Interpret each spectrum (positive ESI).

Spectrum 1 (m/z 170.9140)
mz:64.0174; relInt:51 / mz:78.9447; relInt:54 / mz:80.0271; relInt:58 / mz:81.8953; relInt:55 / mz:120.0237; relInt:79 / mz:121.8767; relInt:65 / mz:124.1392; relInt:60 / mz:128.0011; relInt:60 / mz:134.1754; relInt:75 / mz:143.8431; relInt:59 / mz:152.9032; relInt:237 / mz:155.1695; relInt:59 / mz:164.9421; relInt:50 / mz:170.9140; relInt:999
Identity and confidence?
Ion formula probably C2H3Cl3NaO+. Eluted at 5886 s.

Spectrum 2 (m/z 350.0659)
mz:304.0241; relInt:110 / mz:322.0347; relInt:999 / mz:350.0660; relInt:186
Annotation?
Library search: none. Formula candidates: C19H12NO6+ (85% of fragment height). Mass differences fit C2H4 to 322.0347, C2H6O to 304.0241. Eluted at 5897 s.

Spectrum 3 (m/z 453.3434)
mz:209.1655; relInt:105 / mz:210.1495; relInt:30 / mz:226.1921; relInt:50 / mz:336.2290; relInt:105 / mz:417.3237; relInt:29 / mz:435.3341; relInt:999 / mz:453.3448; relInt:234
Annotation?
[M+H]+ of C24H44N4O4; best candidate, uncertain: O=C1CCCCC(=O)NCCCCCCNC(=O)CCCCC(=O)NCCCCCCN1. Class: Lactams. Eluted at 5914 s.
Ranked candidates for C24H44N4O4 [M+H]+: O=C1CCCCC(=O)NCCCCCCNC(=O)CCCCC(=O)NCCCCCCN1 (0.64); O=C1CCCCCNC(=O)CCCCCNC(=O)CCCCCNC(=O)CCCCCN1 (0.08); not listed (0.28)
Peak formulas, by exact mass: m/z 209.1655 C12H21N2O+; m/z 226.1921 C12H24N3O+; m/z 336.2290 C18H30N3O3+; m/z 435.3341 C24H43N4O3+ loss of H2O; m/z 453.3448 C24H45N4O4+ (precursor)

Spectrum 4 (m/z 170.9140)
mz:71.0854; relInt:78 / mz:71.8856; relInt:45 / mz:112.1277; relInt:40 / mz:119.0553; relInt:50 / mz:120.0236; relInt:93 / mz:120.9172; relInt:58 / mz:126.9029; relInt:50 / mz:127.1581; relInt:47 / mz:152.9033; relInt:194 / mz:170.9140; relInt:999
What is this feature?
Ion formula probably C2H3Cl3NaO+. Eluted at 5920 s.

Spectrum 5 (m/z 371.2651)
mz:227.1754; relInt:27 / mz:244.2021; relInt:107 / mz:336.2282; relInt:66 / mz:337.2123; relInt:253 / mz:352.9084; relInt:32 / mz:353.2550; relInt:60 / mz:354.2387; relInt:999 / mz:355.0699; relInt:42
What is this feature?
[M+H]+ of C18H34N4O4; a weak lead is N'-[6-[(6-amino-6-oxohexanoyl)amino]hexyl]hexanediamide, NC(=O)CCCCC(=O)NCCCCCCNC(=O)CCCCC(N)=O or something close to it. Eluted at 5925 s.
Ranked candidates for C18H34N4O4 [M+H]+: N'-[6-[(6-amino-6-oxohexanoyl)amino]hexyl]hexanediamide, NC(=O)CCCCC(=O)NCCCCCCNC(=O)CCCCC(N)=O (0.39); not listed (0.61)
Peak formulas, by exact mass: m/z 244.2021 C12H26N3O2+; m/z 336.2282 C18H30N3O3+ loss of H2O + NH3; m/z 353.2550 C18H33N4O3+ loss of H2O; m/z 354.2387 C18H32N3O4+ loss of NH3

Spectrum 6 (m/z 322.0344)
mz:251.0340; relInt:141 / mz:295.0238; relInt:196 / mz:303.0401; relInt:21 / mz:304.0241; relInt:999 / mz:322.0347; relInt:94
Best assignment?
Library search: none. Formula candidates: C9H12N3O8S+ (89% of fragment height). Mass differences fit H2O to 304.0241, HCN to 295.0238. Eluted at 5926 s.

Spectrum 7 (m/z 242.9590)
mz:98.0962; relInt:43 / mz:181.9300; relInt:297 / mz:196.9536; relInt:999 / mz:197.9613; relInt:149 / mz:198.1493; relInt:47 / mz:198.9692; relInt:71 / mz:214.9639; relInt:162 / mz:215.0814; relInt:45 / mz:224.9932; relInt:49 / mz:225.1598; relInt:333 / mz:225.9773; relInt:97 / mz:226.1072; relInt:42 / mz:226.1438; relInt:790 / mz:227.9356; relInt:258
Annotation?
Likely metal adduct ion. Eluted at 5927 s.

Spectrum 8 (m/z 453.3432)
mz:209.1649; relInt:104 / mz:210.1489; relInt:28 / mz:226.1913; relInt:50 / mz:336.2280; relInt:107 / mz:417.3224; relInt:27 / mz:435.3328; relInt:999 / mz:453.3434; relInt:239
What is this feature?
[M+H]+ of C24H44N4O4; best candidate, uncertain: O=C1CCCCC(=O)NCCCCCCNC(=O)CCCCC(=O)NCCCCCCN1. Class: Lactams. Eluted at 5949 s.
Ranked candidates for C24H44N4O4 [M+H]+: O=C1CCCCC(=O)NCCCCCCNC(=O)CCCCC(=O)NCCCCCCN1 (0.64); O=C1CCCCCNC(=O)CCCCCNC(=O)CCCCCNC(=O)CCCCCN1 (0.08); not listed (0.28)
Peak formulas, by exact mass: m/z 209.1649 C12H21N2O+; m/z 226.1913 C12H24N3O+; m/z 336.2280 C18H30N3O3+; m/z 435.3328 C24H43N4O3+ loss of H2O; m/z 453.3434 C24H45N4O4+ (precursor)

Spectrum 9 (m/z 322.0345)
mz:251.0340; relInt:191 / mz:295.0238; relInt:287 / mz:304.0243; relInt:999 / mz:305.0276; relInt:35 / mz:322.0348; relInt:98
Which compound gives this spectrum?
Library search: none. Formula candidates: C9H12N3O8S+ (87% of fragment height). Mass differences fit H2O to 304.0243, HCN to 295.0238. Eluted at 5962 s.

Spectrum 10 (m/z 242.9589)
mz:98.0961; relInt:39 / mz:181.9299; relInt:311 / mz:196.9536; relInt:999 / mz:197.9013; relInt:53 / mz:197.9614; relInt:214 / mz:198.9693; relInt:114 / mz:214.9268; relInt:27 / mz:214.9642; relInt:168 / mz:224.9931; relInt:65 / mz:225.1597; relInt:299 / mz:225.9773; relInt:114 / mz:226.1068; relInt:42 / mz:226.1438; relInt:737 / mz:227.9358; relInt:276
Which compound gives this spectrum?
Likely metal adduct ion. Eluted at 5963 s.

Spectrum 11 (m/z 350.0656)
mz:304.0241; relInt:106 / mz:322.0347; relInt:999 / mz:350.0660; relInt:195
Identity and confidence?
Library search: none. Formula candidates: C19H12NO6+ (85% of fragment height). Mass differences fit C2H4 to 322.0347, C2H6O to 304.0241. Eluted at 5967 s.

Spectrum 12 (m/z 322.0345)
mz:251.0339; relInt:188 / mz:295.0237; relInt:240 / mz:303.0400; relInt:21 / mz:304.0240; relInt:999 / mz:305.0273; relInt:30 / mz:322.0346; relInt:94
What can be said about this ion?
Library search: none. Formula candidates: C9H12N3O8S+ (87% of fragment height). Mass differences fit H2O to 304.0240, HCN to 295.0237. Eluted at 5996 s.

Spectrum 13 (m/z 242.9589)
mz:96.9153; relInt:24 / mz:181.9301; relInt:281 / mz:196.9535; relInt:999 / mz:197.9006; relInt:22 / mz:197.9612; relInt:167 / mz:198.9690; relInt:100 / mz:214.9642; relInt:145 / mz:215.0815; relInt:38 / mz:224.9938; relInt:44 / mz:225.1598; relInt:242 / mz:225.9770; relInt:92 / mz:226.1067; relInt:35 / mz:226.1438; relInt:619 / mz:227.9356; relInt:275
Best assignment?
Likely metal adduct ion. Eluted at 5998 s.

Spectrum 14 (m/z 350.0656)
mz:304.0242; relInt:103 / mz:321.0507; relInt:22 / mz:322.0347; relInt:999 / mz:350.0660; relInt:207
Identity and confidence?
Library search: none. Formula candidates: C19H12NO6+ (84% of fragment height). Mass differences fit C2H4 to 322.0347, C2H6O to 304.0242. Eluted at 6003 s.

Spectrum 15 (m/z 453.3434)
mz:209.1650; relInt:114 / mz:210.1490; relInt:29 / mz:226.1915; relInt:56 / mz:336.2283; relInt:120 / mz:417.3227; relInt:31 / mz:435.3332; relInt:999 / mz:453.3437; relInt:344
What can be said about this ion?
[M+H]+ of C24H44N4O4; best candidate, uncertain: O=C1CCCCC(=O)NCCCCCCNC(=O)CCCCC(=O)NCCCCCCN1. Class: Lactams. Eluted at 6011 s.
Ranked candidates for C24H44N4O4 [M+H]+: O=C1CCCCC(=O)NCCCCCCNC(=O)CCCCC(=O)NCCCCCCN1 (0.64); O=C1CCCCCNC(=O)CCCCCNC(=O)CCCCCNC(=O)CCCCCN1 (0.08); not listed (0.28)
Peak formulas, by exact mass: m/z 209.1650 C12H21N2O+; m/z 226.1915 C12H24N3O+; m/z 336.2283 C18H30N3O3+; m/z 435.3332 C24H43N4O3+ loss of H2O; m/z 453.3437 C24H45N4O4+ (precursor)

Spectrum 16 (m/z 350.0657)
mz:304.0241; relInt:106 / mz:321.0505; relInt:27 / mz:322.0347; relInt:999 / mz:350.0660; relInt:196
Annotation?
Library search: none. Formula candidates: C19H12NO6+ (83% of fragment height). Mass differences fit C2H4 to 322.0347, C2H6O to 304.0241. Eluted at 6034 s.

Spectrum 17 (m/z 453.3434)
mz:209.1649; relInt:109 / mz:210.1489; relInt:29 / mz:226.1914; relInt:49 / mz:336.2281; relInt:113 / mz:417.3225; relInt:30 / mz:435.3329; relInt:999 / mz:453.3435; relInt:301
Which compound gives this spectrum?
[M+H]+ of C24H44N4O4; best candidate, uncertain: O=C1CCCCC(=O)NCCCCCCNC(=O)CCCCC(=O)NCCCCCCN1. Class: Lactams. Eluted at 6042 s.
Ranked candidates for C24H44N4O4 [M+H]+: O=C1CCCCC(=O)NCCCCCCNC(=O)CCCCC(=O)NCCCCCCN1 (0.64); O=C1CCCCCNC(=O)CCCCCNC(=O)CCCCCNC(=O)CCCCCN1 (0.08); not listed (0.28)
Peak formulas, by exact mass: m/z 209.1649 C12H21N2O+; m/z 226.1914 C12H24N3O+; m/z 336.2281 C18H30N3O3+; m/z 435.3329 C24H43N4O3+ loss of H2O; m/z 453.3435 C24H45N4O4+ (precursor)

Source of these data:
Source given for the study: environmental samples
Instrument: LTQ Orbitrap Velos Pro
This injection: health: hydraulic fracturing impacted; time: day 0; setting: Alex Branch stream; microcosm type: abiotic; material: stream water; treatment: DBNPA biocide
Dataset: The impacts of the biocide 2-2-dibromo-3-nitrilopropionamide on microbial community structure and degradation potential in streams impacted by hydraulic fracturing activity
